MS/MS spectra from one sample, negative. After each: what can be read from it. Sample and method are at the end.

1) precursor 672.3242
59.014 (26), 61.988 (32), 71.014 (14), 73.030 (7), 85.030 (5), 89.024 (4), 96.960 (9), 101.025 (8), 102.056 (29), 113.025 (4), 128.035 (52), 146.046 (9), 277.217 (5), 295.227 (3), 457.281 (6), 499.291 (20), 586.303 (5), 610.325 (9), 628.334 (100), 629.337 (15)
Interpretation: Neutral losses: CO2 to 628.334. Fragments with one fitting formula: 146.046 C5H8NO4-, 128.035 C5H6NO3-, 102.056 C4H8NO2-, 101.025 C4H5O3-, 73.030 C3H5O2-, 71.014 C3H3O2-, 59.014 C2H3O2-. Energy setting: 27.5.

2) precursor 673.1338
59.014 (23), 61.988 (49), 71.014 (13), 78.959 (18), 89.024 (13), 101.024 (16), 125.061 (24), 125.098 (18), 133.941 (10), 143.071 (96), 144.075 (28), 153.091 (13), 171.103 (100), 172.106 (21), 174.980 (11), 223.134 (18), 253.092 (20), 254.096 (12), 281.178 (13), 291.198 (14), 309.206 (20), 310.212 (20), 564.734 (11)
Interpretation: Fragments with one fitting formula: 171.103 C9H15O3-, 143.071 C7H11O3-, 125.098 C8H13O-, 125.061 C7H9O2-, 101.024 C4H5O3-, 89.024 C3H5O3-, 71.014 C3H3O2-, 59.014 C2H3O2-. Energy setting: 27.5.

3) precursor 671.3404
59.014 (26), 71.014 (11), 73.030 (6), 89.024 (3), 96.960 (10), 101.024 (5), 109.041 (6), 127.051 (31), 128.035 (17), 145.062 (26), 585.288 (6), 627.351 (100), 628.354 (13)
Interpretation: Neutral losses: CO2 to 627.351. Fragments with one fitting formula: 145.062 C5H9N2O3-, 128.035 C5H6NO3-, 127.051 C5H7N2O2-, 109.041 C5H5N2O-, 73.030 C3H5O2-, 71.014 C3H3O2-, 59.014 C2H3O2-. Tentative formulas, best first: C32H51N2O13-, score 0.18. Energy setting: 27.5.

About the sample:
Organism listed for the study: Raphanus sativus
Mass spectrometer: Q Exactive
Project: Reference metabolome of Raphanus sativus, several tissues, redundant spectra removed
